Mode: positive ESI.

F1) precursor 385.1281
very strong (>50%): 250.0742
strong (20-50%): 134.0267 [C4H8NO2S+ (piece *SCCC(N)C(=O)O)] 136.0612 [C5H6N5+ protonated adenine]
medium (5-20%): 110.0029 197.0427 212.9364 232.0648 [C10H10N5S+] 243.0268 290.9010 372.1561
What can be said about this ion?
[M+H]+ of C14H20N6O5S, probably S-adenosylhomocysteine, Nc1ncnc2c1ncn2C1OC(CSCCC(N)C(=O)O)C(O)C1O. RT 11.4 min.
Chance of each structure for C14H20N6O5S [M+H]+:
S-adenosylhomocysteine, Nc1ncnc2c1ncn2C1OC(CSCCC(N)C(=O)O)C(O)C1O (77%)
not listed (23%)

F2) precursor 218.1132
very strong (>50%): 156.0652 [C7H10NO3+ (CH6N2O lost)]
medium (5-20%): 110.0006 183.0751 [C8H11N2O3+ (H2O + NH3 lost)] 184.0599 197.0347
weak (<5%): 131.9291 154.0874 208.7814
What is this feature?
Ion C8H16N3O4+, likely [M+H]+ of C8H15N3O4; structure open. Class: Carboxylic acids and derivatives. This scan alone may not settle the call. RT 8.2 min.

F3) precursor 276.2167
very strong (>50%): 176.1280 [C8H18NO3+]
medium (5-20%): 109.9999 119.8335 120.0533 136.0964 [C5H14NO3+] 197.0328
weak (<5%): 77.9085
Annotation?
Ion formula probably C14H30NO4+. RT 7.7 min.
Chance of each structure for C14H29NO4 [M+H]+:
CC1(C)CC(O)CC(C)(C)N1CC(O)COCCO (in silico) (14%)
not listed (86%)

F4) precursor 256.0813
very strong (>50%): 124.0391 [C6H6NO2+]
medium (5-20%): 110.0025 197.0455
weak (<5%): 75.9053 81.0057 145.1167 186.1912 196.1201 222.2787 237.2477
Which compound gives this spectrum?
Ion C11H14NO6+, likely [M+H]+ of C11H13NO6; structure open. This scan alone may not settle the call. RT 11.3 min.
Chance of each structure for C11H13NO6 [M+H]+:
ribosylnicotinic acid, O=C([O-])c1ccc[n+](C2OC(CO)C(O)C2O)c1 (47%)
O=C(OC1OC(CO)C(O)C1O)c1cccnc1 (6%)
O=C([O-])c1ccc[n+](C2OCC(O)C(O)C2O)c1 (6%)
not listed (41%)

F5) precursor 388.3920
very strong (>50%): 296.3307 [C20H42N+ (C7H8 lost)]
medium (5-20%): 109.9963 179.1952 185.2242 197.0368 213.0226 222.1389 353.6658 366.1876 372.2126
What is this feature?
Likely N-Benzyldimethylstearyl ammonium, CCCCCCCCCCCCCCCCCC[N+](C)(C)Cc1ccccc1 or a close isomer (C27H50N, [M]+). RT 4.7 min.
Chance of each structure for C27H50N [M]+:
N-Benzyldimethylstearyl ammonium, CCCCCCCCCCCCCCCCCC[N+](C)(C)Cc1ccccc1 (47%)
not listed (53%)

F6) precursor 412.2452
very strong (>50%): 184.0731 [C5H15NO4P+]
strong (20-50%): 335.1620 [C15H28O6P+ (C3H11NO lost)]
medium (5-20%): 109.9962 148.9016 168.8857 172.8097 197.0336 222.0321 246.7644
weak (<5%): 345.8119
What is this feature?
Tentatively the lipid LPC 10:0 (C18H38NO7P, [M+H]+). This scan alone may not settle the call. RT 4.9 min.

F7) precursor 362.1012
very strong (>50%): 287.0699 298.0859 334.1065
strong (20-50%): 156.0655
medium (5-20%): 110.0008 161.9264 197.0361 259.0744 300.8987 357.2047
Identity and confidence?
Neutral losses: CO to 334.1065, CH2O2 + H2O to 298.0859, C2H5NO2 to 287.0699. Low-mass fragments fit 156.0655 C7H10NO3+. RT 9.5 min.

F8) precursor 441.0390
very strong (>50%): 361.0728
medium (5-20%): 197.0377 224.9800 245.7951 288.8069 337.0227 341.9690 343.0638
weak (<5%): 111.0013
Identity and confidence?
Neutral losses: HPO3 to 361.0728, H3PO4 to 343.0638. RT 10.1 min.

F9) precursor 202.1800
very strong (>50%): 102.0909 [C5H12NO+]
medium (5-20%): 51.9076 75.9886 82.8824 109.9996 127.8299 167.0032 191.2176 197.0380
Identity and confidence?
Ion C11H24NO2+, likely [M+H]+ of C11H23NO2; structure open. RT 6.9 min.
Chance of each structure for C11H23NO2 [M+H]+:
4-Hydroxy-1-(2-hydroxyethyl)-2,2,6,6-tetramethylpiperidine, CC1(C)CC(O)CC(C)(C)N1CCO (17%)
not listed (83%)

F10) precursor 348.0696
very strong (>50%): 136.0615 [C5H6N5+]
medium (5-20%): 85.0108 110.0029 197.0334 291.7369
weak (<5%): 215.2045 270.0501 342.4012
Which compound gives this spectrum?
Ion C10H15N5O7P+, likely [M+H]+ of C10H14N5O7P; structure open. RT 11.6 min.
Chance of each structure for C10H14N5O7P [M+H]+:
2'-Adenylic acid, Nc1ncnc2c1ncn2C1OC(CO)C(O)C1OP(=O)(O)O (30%)
3'-AMP, Nc1ncnc2c1ncn2C1OC(CO)C(OP(=O)(O)O)C1O (3%)
not listed (67%)

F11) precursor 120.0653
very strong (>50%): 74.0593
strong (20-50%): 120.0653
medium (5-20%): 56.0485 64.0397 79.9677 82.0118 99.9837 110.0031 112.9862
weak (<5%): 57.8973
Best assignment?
Neutral losses: CH2O2 to 74.0593. Tentative formulas, best first: C4H10NO3+ (score 0.82, explains 46%). If right, neutral C4H9NO3, [M+H]+. If C4H10NO3+: fragment formulas: 74.0593 C3H8NO+, 64.0397 CH6NO2+, 56.0485 C3H6N+. RT 11.7 min.

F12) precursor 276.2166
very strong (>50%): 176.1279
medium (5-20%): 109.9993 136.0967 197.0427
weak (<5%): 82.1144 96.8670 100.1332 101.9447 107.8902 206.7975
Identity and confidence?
Tentative formulas, best first: C14H30NO4+ (score 0.55, explains 48%). If C14H30NO4+: fragment formulas: 176.1279 C8H18NO3+, 136.0967 C5H14NO3+. RT 6.6 min.

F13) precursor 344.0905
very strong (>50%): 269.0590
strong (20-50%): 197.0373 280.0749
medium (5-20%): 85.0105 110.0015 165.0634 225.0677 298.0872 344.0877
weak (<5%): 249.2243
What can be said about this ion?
Neutral losses: CH2O2 + H2O to 280.0749, C2H5NO2 to 269.0590. Tentative formulas, best first: C21H14NO4+ (score 0.76, explains 74%). If right, neutral C21H13NO4, [M+H]+. RT 10.2 min.

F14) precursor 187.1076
very strong (>50%): 141.1021 [C7H13N2O+ (CH2O2 lost)]
medium (5-20%): 109.9998
weak (<5%): 66.0465 72.8786 72.9981 75.9680 113.8823 137.0896 150.9206 170.0390
Identity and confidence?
Ion C8H15N2O3+, likely [M+H]+ of C8H14N2O3; structure open. This scan alone may not settle the call. RT 7.4 min.

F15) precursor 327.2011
very strong (>50%): 133.0857 [C6H13O3+] 282.1371
strong (20-50%): 283.1746 [C12H27O7+ (C2H4O lost)]
medium (5-20%): 89.0592 [C4H9O2+] 109.9954 177.1120 [C8H17O4+] 197.0338 221.1377 [C10H21O5+] 239.1485 [C10H23O6+ (C4H8O2 lost)]
weak (<5%): 248.0761
Which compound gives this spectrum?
Ion formula probably C14H31O8+. RT 3.8 min.

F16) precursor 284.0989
very strong (>50%): 152.0564 [C5H6N5O+]
medium (5-20%): 110.0016 197.0412
weak (<5%): 220.2366 243.0457 263.0472
What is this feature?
Ion C10H14N5O5+, likely [M+H]+ of C10H13N5O5; structure open. RT 10.2 min.
Chance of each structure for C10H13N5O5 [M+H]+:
Guanosine, Nc1nc2c(ncn2C2OC(CO)C(O)C2O)c(=O)[nH]1 (35%)
not listed (65%)

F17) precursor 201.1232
very strong (>50%): 155.1178 [C8H15N2O+ (CH2O2 lost)]
strong (20-50%): 109.9996 197.0381
medium (5-20%): 63.0037 94.8917 119.9117 133.0138 136.0348
Annotation?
Ion formula probably C9H17N2O3+. This scan alone may not settle the call. RT 7.1 min.

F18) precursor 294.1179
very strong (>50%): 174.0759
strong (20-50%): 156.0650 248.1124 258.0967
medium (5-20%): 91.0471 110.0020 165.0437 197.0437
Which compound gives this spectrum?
Neutral losses: 2 H2O to 258.0967, CH2O2 to 248.1124. RT 10.4 min.

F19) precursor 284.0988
very strong (>50%): 152.0564 [C5H6N5O+]
medium (5-20%): 110.0008 197.0394
weak (<5%): 104.9278 112.0375 168.8532 170.1731 182.0661 184.0271
What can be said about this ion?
Ion C10H14N5O5+, likely [M+H]+ of C10H13N5O5; structure open. RT 9.8 min.
Chance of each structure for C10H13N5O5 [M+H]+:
Guanosine, Nc1nc2c(ncn2C2OC(CO)C(O)C2O)c(=O)[nH]1 (35%)
not listed (65%)

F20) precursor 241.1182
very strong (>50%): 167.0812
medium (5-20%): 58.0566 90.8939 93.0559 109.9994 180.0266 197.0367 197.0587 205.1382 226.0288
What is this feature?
Tentative formulas, best first: C11H17N2O4+ (score 0.19, explains 48%). RT 7.2 min.

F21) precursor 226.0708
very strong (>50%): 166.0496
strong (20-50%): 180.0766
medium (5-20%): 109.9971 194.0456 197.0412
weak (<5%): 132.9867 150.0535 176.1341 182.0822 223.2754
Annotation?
Neutral losses: C2H4O2 to 166.0496. Tentative formulas, best first: C10H12NO5+ (score 0.87, explains 42%). If right, neutral C10H11NO5, [M+H]+. RT 5.5 min.

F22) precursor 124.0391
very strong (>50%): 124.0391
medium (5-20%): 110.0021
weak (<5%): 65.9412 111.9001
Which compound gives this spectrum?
The ion is C6H6NO2+. RT 10.9 min.

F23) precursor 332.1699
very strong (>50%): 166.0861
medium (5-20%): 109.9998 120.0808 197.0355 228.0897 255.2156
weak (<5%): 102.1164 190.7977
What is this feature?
Low-mass fragments fit 120.0808 C8H10N+. Tentative formulas, best first: C15H26NO7+ (score 0.28, explains 59%). RT 7.6 min.

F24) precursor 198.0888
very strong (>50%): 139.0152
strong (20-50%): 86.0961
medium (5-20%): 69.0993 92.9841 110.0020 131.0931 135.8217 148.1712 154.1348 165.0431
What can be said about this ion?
Neutral losses: C3H9N to 139.0152. Low-mass fragments fit 86.0961 C5H12N+. Tentative formulas, best first: C6H17NO4P+ (score 0.12, explains 46%). RT 10.4 min.

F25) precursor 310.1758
very strong (>50%): 213.1232 [C10H17N2O3+ (C5H7NO lost)]
medium (5-20%): 110.0020 126.0547 [C6H8NO2+] 195.1131 [C10H15N2O2+] 197.0379
weak (<5%): 98.0599 116.0704
What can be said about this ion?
[M+H]+ of C15H23N3O4; a weak lead is Pro-Pro-Pro, O=C(O)C1CCCN1C(=O)C1CCCN1C(=O)C1CCCN1 or something close to it. RT 9.9 min.
Chance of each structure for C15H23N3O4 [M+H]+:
Pro-Pro-Pro, O=C(O)C1CCCN1C(=O)C1CCCN1C(=O)C1CCCN1 (63%)
not listed (37%)

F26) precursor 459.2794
very strong (>50%): 371.2271 [C16H35O9+ (piece *OCCOCCOCCOCCOCCOCCOCCOCCO)] 415.2537 [C18H39O10+ (C2H4O lost)]
strong (20-50%): 133.0855 [C6H13O3+ (piece *CCOCCOCCO)] 177.1122 [C8H17O4+ (piece *CCOCCOCCOCCO)] 309.1908 [C14H29O7+ (piece *CCOCCOCCOCCOCCOCCOCCO)] 327.2014 [C14H31O8+ (piece *OCCOCCOCCOCCOCCOCCOCCO)]
medium (5-20%): 197.0334 221.1380 [C10H21O5+ (piece *CCOCCOCCOCCOCCO)] 265.1646 [C12H25O6+ (piece *CCOCCOCCOCCOCCOCCO)] 283.1742 [C12H27O7+ (piece *OCCOCCOCCOCCOCCOCCO)]
Identity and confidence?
[M+H]+ of C20H42O11, probably decaethylene glycol, OCCOCCOCCOCCOCCOCCOCCOCCOCCOCCO. RT 3.8 min.
Chance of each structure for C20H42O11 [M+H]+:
decaethylene glycol, OCCOCCOCCOCCOCCOCCOCCOCCOCCOCCO (70%)
not listed (30%)

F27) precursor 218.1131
very strong (>50%): 156.0652 [C7H10NO3+ (CH6N2O lost)]
strong (20-50%): 173.0918 [C7H13N2O3+ (CH3NO lost)] 184.0602
medium (5-20%): 110.0008 130.0289 183.0764 [C8H11N2O3+ (H2O + NH3 lost)] 197.0331
weak (<5%): 57.9111 84.0234 93.8846
Identity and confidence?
Ion formula probably C8H16N3O4+. The call may need more than this one scan. RT 8.6 min.

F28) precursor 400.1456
very strong (>50%): 268.1035 [C10H14N5O4+]
medium (5-20%): 110.0004 130.0299 136.0616 [C5H6N5+] 162.0743 197.0359 239.1057 [C14H13N3O+•]
weak (<5%): 308.9674 357.8870 388.7819
Best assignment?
Ion formula probably C15H22N5O8+. RT 8.5 min.
Chance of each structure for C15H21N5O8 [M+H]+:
OCC1OC(Nc2ncnc3c2ncn3C2OC(CO)C(O)C2O)C(O)C1O (19%)
Nc1ncnc2c1ncn2C1OC(COC2OC(CO)C(O)C2O)C(O)C1O (11%)
N=c1c2ncn(C3OC(CO)C(O)C3O)c2ncn1C1OC(CO)C(O)C1O (6%)
Nc1ncnc2c1ncn2C1OC(COC2OCC(O)C(O)C2O)C(O)C1O (5%)
not listed (59%)

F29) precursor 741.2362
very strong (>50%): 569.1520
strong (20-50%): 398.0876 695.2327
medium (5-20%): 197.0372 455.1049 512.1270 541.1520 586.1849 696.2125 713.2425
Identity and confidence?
Neutral losses: CO to 713.2425, CH3NO to 696.2125, CH2O2 to 695.2327. RT 4.8 min.

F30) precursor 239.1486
very strong (>50%): 89.0592 [C4H9O2+ (piece *CCOCCO)] 133.0857 [C6H13O3+ (piece *CCOCCOCCO)]
medium (5-20%): 151.0962 [C6H15O4+ (piece *OCCOCCOCCO)] 177.1118 [C8H17O4+ (piece *CCOCCOCCOCCO)] 195.1225 [C8H19O5+ (C2H4O lost)]
weak (<5%): 109.9953 197.0364
Identity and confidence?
[M+H]+ of C10H22O6, probably pentaethylene glycol, OCCOCCOCCOCCOCCO. RT 4.4 min.
Chance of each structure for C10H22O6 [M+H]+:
pentaethylene glycol, OCCOCCOCCOCCOCCO (88%)
not listed (12%)

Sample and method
Source: Schizosaccharomyces pombe
MS platform: LTQ Orbitrap Classic (Thermo Scientific)
Material: cell extract
Dataset: MetaboLights MTBLS316 - GNPS Specific biomarkers for stochastic division patterns and starvation-induced quiescence under limited glucose levels in fission yeast
